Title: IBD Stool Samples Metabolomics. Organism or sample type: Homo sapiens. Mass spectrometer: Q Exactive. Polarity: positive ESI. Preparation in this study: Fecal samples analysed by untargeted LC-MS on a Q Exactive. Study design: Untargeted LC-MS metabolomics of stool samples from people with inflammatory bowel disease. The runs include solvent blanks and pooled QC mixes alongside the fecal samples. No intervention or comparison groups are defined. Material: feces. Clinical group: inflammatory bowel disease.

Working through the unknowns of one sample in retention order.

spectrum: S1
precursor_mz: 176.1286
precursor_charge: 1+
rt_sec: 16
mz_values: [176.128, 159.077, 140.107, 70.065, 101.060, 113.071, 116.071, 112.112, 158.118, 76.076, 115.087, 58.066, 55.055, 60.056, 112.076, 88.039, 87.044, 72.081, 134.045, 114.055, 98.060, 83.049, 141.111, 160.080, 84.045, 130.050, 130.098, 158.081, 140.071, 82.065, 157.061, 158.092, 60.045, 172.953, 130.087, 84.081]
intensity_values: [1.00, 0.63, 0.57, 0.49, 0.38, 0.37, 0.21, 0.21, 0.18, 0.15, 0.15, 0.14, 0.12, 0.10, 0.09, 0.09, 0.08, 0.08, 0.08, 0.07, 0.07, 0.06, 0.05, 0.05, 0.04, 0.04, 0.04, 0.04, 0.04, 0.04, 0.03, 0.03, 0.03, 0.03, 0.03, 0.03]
assignment: ["C8H18NO3+ (precursor)", null, "C8H14NO+ (2 H2O lost)", "C4H8N+", "C5H9O2+ (C3H9NO lost)", null, "C5H10NO2+ (C3H8O lost)", "C7H14N+ (CH2O2 + H2O lost)", "C8H16NO2+ (H2O lost)", "C3H10NO+", null, "C3H8N+", "C4H7+", null, "C6H10NO+ (C2H8O2 lost)", "C3H6NO2+ (C5H12O lost)", "C4H7O2+ (C4H11NO lost)", "C4H10N+", null, "C5H8NO2+ (C3H10O lost)", "C5H8NO+ (C3H10O2 lost)", "C5H7O+ (C3H11NO2 lost)", null, null, "C4H6NO+ (C4H12O2 lost)", null, null, null, null, "C5H8N+ (C3H10O3 lost)", null, null, "C2H6NO+", null, "C6H12NO2+ (C2H6O lost)", "C5H10N+ (C3H8O3 lost)"]
Interpretation: C8H18NO3+; most likely C8H17NO3 as [M+H]+. No structure assigned. (p = 0.99).
Chance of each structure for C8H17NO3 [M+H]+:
  5-(2-hydroxypropylamino)pentanoic acid, CC(O)CNCCCCC(=O)O: 0.24
  5-(3-hydroxypropylamino)pentanoic acid, O=C(O)CCCCNCCCO: 0.04
  other: 0.72

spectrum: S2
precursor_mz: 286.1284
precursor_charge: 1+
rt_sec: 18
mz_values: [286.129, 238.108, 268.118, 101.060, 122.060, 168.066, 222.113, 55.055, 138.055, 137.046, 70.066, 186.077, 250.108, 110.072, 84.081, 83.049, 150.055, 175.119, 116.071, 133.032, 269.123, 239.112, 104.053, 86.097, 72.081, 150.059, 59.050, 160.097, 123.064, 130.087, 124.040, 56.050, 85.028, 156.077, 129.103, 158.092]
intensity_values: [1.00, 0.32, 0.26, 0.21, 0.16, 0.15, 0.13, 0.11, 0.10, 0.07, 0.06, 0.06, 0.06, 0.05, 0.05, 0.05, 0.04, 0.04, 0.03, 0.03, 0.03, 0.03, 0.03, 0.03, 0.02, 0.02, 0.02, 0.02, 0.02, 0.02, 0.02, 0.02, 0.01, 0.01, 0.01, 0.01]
assignment: ["C13H20NO6+ (precursor)", "C12H16NO4+ (CH4O2 lost)", "C13H18NO5+ (H2O lost)", "C5H9O2+", "C7H8NO+", "C8H10NO3+", "C12H16NO3+ (CH2O2 + H2O lost)", "C4H7+", "C7H8NO2+", null, "C4H8N+", "C8H12NO4+", "C13H16NO4+ (2 H2O lost)", null, "C5H10N+", "C5H7O+", "C8H8NO2+", null, "C5H10NO2+", null, null, null, null, "C5H12N+", "C4H10N+", null, "C3H7O+", "C7H14NO3+", null, "C6H12NO2+", "C6H6NO2+", "C3H6N+", "C4H5O2+", null, null, null]
Interpretation: Best ion formula, uncertain: C13H20NO6+. This spectrum alone may not be enough to confirm it. (p = 0.69).
Chance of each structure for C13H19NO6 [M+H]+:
  OCC1OC(OCCc2ccccn2)C(O)C(O)C1O (in silico): 0.12
  other: 0.88

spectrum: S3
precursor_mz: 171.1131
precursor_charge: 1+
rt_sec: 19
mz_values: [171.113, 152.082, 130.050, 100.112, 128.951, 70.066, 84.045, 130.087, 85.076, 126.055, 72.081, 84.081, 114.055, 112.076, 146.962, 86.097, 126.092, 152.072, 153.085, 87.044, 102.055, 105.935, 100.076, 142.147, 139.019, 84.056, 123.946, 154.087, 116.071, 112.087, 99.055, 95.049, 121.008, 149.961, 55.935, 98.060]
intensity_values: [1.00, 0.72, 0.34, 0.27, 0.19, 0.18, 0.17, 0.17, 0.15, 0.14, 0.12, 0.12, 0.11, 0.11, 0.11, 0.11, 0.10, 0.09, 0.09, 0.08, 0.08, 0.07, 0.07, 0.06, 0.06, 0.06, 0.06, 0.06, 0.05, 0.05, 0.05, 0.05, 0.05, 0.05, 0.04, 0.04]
assignment: ["C8H15N2O2+ (precursor)", null, null, "C6H14N+ (C2HNO2 lost)", null, "C4H8N+", "C4H6NO+ (C4H9NO lost)", "C6H12NO2+ (C2H3N lost)", "C4H9N2+ (C4H6O2 lost)", "C6H8NO2+ (C2H7N lost)", "C4H10N+ (C4H5NO2 lost)", "C5H10N+ (C3H5NO2 lost)", "C5H8NO2+ (C3H7N lost)", "C6H10NO+ (C2H5NO lost)", null, "C5H12N+ (C3H3NO2 lost)", "C7H12NO+ (CH3NO lost)", null, null, "C4H7O2+ (C4H8N2 lost)", "C4H8NO2+ (C4H7N lost)", null, "C5H10NO+ (C3H5NO lost)", null, null, null, null, null, "C5H10NO2+ (C3H5N lost)", null, "C4H7N2O+ (C4H8O lost)", "C6H7O+ (C2H8N2O lost)", null, null, null, "C5H8NO+ (C3H7NO lost)"]
Interpretation: C8H15N2O2+; most likely C8H14N2O2 as [M+H]+. No structure assigned. (p = 0.76)

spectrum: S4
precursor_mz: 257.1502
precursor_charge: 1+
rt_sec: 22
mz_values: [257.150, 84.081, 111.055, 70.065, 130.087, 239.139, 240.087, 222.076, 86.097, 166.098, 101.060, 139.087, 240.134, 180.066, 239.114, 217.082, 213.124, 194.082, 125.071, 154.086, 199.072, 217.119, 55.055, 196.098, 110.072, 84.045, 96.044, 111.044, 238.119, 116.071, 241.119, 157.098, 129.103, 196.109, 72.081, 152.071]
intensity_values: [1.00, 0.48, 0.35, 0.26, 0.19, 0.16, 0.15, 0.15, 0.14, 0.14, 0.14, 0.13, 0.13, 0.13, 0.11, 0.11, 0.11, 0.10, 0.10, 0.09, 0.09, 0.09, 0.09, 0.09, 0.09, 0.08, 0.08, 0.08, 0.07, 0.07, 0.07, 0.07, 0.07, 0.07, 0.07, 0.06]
assignment: ["C12H21N2O4+ (precursor)", "C5H10N+", "C5H7N2O+", "C4H8N+", "C6H12NO2+", "C12H19N2O3+ (H2O lost)", null, null, "C5H12N+", null, "C5H9O2+", "C7H11N2O+", null, "C9H10NO3+ (C3H11NO lost)", null, null, "C10H17N2O3+ (C2H4O lost)", "C10H12NO3+ (C2H9NO lost)", "C6H9N2O+", "C8H12NO2+", "C8H11N2O4+ (C4H10 lost)", "C9H17N2O4+ (C3H4 lost)", "C4H7+", "C10H14NO3+ (C2H7NO lost)", null, "C4H6NO+", "C5H6NO+", "C6H7O2+", null, "C5H10NO2+", "C11H17N2O4+ (CH4 lost)", "C7H13N2O2+", "C6H13N2O+", "C11H16O3+•", "C4H10N+", "C8H10NO2+"]
Interpretation: Best ion formula, uncertain: C12H21N2O4+. Class: Carboxylic acids and derivatives. (p = 0.83)

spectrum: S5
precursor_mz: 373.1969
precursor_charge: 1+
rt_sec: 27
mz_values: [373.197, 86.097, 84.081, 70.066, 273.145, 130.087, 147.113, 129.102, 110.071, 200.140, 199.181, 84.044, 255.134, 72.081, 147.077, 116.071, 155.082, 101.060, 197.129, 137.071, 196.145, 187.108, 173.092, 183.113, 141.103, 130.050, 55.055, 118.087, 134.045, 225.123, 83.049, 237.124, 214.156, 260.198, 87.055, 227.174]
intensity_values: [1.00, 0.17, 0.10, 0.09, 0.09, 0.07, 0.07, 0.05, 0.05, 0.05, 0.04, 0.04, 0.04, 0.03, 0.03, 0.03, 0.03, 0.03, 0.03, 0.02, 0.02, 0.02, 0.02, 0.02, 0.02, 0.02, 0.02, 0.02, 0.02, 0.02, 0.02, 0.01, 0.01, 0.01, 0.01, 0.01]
assignment: ["C17H29N2O7+ (precursor)", "C5H12N+", "C5H10N+", "C4H8N+", "C12H21N2O5+", "C6H12NO2+", "C6H15N2O2+", "C6H13N2O+", null, null, "C11H23N2O+", "C4H6NO+", "C12H19N2O4+", "C4H10N+", "C5H11N2O3+", "C5H10NO2+", "C7H11N2O2+", "C5H9O2+", "C10H17N2O2+", "C7H9N2O+", null, "C8H15N2O3+", "C7H13N2O3+", "C9H15N2O2+", "C7H13N2O+", "C5H8NO3+", "C4H7+", "C5H12NO2+", "C4H8NO4+", null, "C5H7O+", "C12H17N2O3+", null, null, "C3H7N2O+", null]
Interpretation: Best ion formula, uncertain: C17H29N2O7+. This ion alone may not settle the call. (p = 0.53)

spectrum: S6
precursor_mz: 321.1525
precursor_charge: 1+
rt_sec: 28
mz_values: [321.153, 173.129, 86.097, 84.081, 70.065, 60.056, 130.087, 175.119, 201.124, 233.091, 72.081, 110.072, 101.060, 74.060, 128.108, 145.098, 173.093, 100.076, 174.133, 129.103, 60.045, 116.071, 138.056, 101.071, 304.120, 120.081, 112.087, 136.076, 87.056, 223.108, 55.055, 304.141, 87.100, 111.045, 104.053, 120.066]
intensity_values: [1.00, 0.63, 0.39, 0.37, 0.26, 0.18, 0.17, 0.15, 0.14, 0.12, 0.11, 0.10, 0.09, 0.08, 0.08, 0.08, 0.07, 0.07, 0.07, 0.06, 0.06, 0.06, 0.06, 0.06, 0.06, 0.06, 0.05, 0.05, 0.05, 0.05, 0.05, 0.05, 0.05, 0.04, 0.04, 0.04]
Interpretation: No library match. Candidate ion formulas, none certain: C10H21N6O6+, score 0.28. Fragments with one fitting formula: 173.129 C8H17N2O2+, 173.093 C7H13N2O3+, 145.098 C6H13N2O2+, 138.056 C7H8NO2+, 136.076 C8H10NO+, 130.087 C6H12NO2+, 129.103 C6H13N2O+, 128.108 C7H14NO+, 120.081 C8H10N+, 120.066 C4H10NO3+, 116.071 C5H10NO2+, 112.087 C5H10N3+, 111.045 C6H7O2+, 110.072 C5H8N3+, 101.071 C4H9N2O+, 101.060 C5H9O2+, 100.076 C5H10NO+, 87.056 C3H7N2O+, 86.097 C5H12N+, 84.081 C5H10N+, 74.060 C3H8NO+, 72.081 C4H10N+, 70.065 C4H8N+, 60.045 C2H6NO+, 55.055 C4H7+. Commonly read as 110.072 (histidine immonium), 86.097 (leucine or isoleucine immonium), 84.081 (lysine or pipecolate immonium), though other structures fit.

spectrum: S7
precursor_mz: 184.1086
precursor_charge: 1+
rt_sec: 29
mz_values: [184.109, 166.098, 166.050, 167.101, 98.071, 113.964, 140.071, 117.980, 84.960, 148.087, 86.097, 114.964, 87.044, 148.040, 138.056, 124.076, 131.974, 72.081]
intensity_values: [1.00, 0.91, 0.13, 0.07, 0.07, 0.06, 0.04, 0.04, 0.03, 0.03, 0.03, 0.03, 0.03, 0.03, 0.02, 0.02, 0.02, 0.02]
assignment: ["C8H14N3O2+ (precursor)", "C8H12N3O+ (H2O lost)", null, null, "C4H8N3+ (C4H6O2 lost)", null, "C7H10NO2+ (CH4N2 lost)", null, null, null, null, null, null, null, null, null, null, null]
Interpretation: Best ion formula, uncertain: C8H14N3O2+. (p = 0.63)

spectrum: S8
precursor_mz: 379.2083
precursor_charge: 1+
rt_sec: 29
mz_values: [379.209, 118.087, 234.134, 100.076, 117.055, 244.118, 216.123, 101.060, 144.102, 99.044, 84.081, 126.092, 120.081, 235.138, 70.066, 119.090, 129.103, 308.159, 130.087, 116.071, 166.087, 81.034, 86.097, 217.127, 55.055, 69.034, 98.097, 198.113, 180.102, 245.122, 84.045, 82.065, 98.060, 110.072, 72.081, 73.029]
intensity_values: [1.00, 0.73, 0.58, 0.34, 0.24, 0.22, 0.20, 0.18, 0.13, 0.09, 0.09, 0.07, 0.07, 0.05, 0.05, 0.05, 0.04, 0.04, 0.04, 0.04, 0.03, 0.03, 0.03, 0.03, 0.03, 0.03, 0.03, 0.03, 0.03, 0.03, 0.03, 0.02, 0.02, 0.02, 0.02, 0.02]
assignment: ["C16H31N2O8+ (precursor)", "C5H12NO2+", "C10H20NO5+", "C5H10NO+", "C5H9O3+", "C11H18NO5+", "C10H18NO4+", "C5H9O2+", "C7H14NO2+", "C5H7O2+", "C5H10N+", "C7H12NO+", "C8H10N+", null, "C4H8N+", null, "C6H13N2O+", null, "C6H12NO2+", "C5H10NO2+", "C9H12NO2+", "C5H5O+", "C5H12N+", null, null, null, null, null, null, null, null, null, null, null, null, null]
Interpretation: Best ion formula, uncertain: C16H31N2O8+. (p = 0.60)
